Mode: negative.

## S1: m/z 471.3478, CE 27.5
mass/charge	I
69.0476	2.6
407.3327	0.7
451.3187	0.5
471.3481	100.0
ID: Composition C30H47O4-; not identified further.

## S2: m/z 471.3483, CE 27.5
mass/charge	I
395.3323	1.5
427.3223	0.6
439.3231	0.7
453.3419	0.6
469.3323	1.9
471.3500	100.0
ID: Composition C30H47O4-; not identified further. Class: Prenol lipids.
Peak assignments: 395.3323: C28H43O- (loss of C2H4O3); 427.3223: C28H43O3- (loss of C2H4O); 439.3231: C29H43O3- (loss of CH4O); 471.3500: C30H47O4- (precursor)

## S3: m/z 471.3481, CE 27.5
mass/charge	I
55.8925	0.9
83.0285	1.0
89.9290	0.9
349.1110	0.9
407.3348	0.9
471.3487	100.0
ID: Composition C30H47O4-; not identified further.

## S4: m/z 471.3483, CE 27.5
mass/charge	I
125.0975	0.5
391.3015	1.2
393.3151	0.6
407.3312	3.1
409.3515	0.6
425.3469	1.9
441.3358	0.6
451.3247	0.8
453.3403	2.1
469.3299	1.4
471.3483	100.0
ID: Composition C30H47O4-; not identified further.

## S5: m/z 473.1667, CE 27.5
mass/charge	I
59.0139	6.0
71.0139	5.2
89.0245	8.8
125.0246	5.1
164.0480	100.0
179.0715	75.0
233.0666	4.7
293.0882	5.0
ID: [M-H]- of C21H30O12; a weak lead is C=CCc1cc(OC)c(O)c(OC2OC(COC3OCC(O)(CO)C3O)C(O)C(O)C2O)c1 or something close to it. Class: Organooxygen compounds.
Peak assignments: 59.0139: C2H3O2-; 71.0139: C3H3O2-; 89.0245: C3H5O3-; 125.0246: C6H5O3-; 164.0480: C9H8O3-•; 179.0715: C10H11O3-; 233.0666: C9H13O7-; 293.0882: C11H17O9-

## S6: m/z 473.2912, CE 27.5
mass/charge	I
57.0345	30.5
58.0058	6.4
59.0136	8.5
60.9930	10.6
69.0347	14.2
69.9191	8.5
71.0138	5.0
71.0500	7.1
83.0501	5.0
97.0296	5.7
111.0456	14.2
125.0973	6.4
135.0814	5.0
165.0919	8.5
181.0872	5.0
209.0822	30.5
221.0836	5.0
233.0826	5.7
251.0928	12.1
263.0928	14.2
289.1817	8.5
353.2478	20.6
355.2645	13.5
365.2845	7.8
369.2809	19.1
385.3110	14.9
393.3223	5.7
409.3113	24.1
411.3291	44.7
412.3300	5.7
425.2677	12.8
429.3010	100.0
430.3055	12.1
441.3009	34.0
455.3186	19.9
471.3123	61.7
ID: Losses from the precursor: CO2 to 429.3010. Low-mass fragments fit 125.0973 C8H13O-, 111.0456 C6H7O2-, 97.0296 C5H5O2-, 71.0500 C4H7O-, 69.0347 C4H5O-, 59.0136 C2H3O2-, 57.0345 C3H5O-.

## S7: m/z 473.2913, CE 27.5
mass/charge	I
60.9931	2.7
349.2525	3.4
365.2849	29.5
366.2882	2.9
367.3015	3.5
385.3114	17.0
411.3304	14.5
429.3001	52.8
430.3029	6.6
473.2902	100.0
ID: C28H41O6-; most likely C28H42O6 as [M-H]-. No structure assigned.
Peak assignments: 60.9931: CHO3-; 365.2849: C26H37O-; 367.3015: C26H39O-; 385.3114: C26H41O2- (loss of C2O4); 429.3001: C27H41O4- (loss of CO2); 473.2902: C28H41O6- (precursor)

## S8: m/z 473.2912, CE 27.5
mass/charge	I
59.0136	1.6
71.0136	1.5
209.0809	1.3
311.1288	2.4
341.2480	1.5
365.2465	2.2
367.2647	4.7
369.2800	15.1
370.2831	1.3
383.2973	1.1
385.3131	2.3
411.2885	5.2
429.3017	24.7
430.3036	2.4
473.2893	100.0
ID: C28H41O6-; most likely C28H42O6 as [M-H]-. No structure assigned.
Candidates for C28H42O6 [M-H]-, with the chance of each: C=C(CCCC1CCC2C3=C(C(=O)CC12C)C1(C)CCC(O)C(C)(O)C1CC3O)C(C)C(=O)O 0.19; Antcamphorol E, C=C(CCC(C)C1CCC2C3=C(C(=O)CC21C)C1(C)CCC(O)C(O)C1CC3O)C(C)C(=O)O 0.10; something else 0.71
Peak assignments: 59.0136: C2H3O2-; 71.0136: C3H3O2-; 341.2480: C23H33O2-; 367.2647: C25H35O2-; 369.2800: C25H37O2-; 383.2973: C26H39O2- (loss of C2H2O4); 385.3131: C26H41O2- (loss of C2O4); 429.3017: C27H41O4- (loss of CO2); 473.2893: C28H41O6- (precursor)

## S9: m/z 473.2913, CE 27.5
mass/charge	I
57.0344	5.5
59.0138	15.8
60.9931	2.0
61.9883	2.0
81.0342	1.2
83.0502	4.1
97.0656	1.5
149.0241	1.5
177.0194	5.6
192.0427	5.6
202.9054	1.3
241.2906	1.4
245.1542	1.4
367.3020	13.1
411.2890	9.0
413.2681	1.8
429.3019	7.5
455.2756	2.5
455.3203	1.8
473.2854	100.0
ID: Losses from the precursor: CO2 to 429.3019. Low-mass fragments fit 97.0656 C6H9O-, 83.0502 C5H7O-, 59.0138 C2H3O2-, 57.0344 C3H5O-.

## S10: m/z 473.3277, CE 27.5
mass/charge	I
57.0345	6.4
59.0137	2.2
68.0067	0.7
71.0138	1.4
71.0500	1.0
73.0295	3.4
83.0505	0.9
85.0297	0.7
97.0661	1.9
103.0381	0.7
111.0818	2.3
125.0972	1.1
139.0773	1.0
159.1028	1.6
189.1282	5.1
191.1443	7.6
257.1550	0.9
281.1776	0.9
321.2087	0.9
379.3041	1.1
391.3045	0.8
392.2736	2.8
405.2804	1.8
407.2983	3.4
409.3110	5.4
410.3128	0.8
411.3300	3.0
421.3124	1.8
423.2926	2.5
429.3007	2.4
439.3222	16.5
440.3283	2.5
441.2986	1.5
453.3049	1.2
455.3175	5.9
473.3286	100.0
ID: Composition C29H45O5-; not identified further.
Peak assignments: 57.0345: C3H5O-; 59.0137: C2H3O2-; 71.0138: C3H3O2-; 71.0500: C4H7O-; 73.0295: C3H5O2-; 83.0505: C5H7O-; 85.0297: C4H5O2-; 97.0661: C6H9O-; 111.0818: C7H11O-; 125.0972: C8H13O-; 139.0773: C8H11O2-; 159.1028: C8H15O3-; 189.1282: C13H17O-; 191.1443: C13H19O-; 257.1550: C17H21O2-; 321.2087: C19H29O4-; 392.2736: C27H36O2-•; 405.2804: C28H37O2- (loss of CH8O3); 409.3110: C28H41O2- (loss of CH2O2 + H2O); 423.2926: C28H39O3- (loss of CH6O2); 429.3007: C27H41O4- (loss of C2H4O); 455.3175: C29H43O4- (loss of H2O); 473.3286: C29H45O5- (precursor)

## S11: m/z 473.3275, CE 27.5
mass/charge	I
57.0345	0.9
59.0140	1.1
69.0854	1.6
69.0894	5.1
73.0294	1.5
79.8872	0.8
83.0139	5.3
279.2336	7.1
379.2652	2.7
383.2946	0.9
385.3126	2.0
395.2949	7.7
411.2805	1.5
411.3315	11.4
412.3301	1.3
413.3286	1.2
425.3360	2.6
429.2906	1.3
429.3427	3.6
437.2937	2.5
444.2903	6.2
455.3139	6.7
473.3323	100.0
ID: Low-mass fragments fit 83.0139 C4H3O2-, 73.0294 C3H5O2-, 59.0140 C2H3O2-, 57.0345 C3H5O-.

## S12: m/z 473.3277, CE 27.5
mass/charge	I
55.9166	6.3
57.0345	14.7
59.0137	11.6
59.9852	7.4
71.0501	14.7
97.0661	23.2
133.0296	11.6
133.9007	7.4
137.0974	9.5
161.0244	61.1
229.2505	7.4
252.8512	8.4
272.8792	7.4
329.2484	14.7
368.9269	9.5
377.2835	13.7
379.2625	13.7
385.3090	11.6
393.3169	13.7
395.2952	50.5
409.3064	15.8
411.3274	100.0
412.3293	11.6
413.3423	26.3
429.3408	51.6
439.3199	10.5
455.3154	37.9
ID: Low-mass fragments fit 137.0974 C9H13O-, 97.0661 C6H9O-, 71.0501 C4H7O-, 59.0137 C2H3O2-, 57.0345 C3H5O-.

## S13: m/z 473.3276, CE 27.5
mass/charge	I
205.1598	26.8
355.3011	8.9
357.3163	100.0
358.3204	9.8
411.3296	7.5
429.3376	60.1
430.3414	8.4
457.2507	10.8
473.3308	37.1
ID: Ion formula probably C29H45O5-.
Peak assignments: 205.1598: C14H21O-; 355.3011: C25H39O-; 357.3163: C25H41O-; 429.3376: C28H45O3- (loss of CO2); 473.3308: C29H45O5- (precursor)

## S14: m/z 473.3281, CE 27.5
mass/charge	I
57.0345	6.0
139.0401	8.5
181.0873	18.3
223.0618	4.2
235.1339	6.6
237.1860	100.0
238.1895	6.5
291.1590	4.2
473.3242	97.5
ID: Ranked ion formulas (unconfirmed): C29H45O5- (78% of fragment height). If C29H45O5-: fragment formulas: 237.1860 C15H25O2-, 235.1339 C14H19O3-, 223.0618 C11H11O5-, 181.0873 C10H13O3-, 139.0401 C7H7O3-, 57.0345 C3H5O-.

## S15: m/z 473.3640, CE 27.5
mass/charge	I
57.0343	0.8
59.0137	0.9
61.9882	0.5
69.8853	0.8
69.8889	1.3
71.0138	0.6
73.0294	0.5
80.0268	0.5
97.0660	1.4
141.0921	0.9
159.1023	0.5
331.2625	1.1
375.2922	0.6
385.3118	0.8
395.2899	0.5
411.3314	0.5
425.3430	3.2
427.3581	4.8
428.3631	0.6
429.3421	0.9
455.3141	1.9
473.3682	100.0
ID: Losses from the precursor: CH2O2 to 427.3581. Low-mass fragments fit 141.0921 C8H13O2-, 97.0660 C6H9O-, 73.0294 C3H5O2-, 71.0138 C3H3O2-, 59.0137 C2H3O2-, 57.0343 C3H5O-.

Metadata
Organism listed for the study: Callistemon rigidus
Acquired on: Q Exactive
Dataset: Reference metabolome of Callistemon rigidus, several tissues, redundant spectra removed
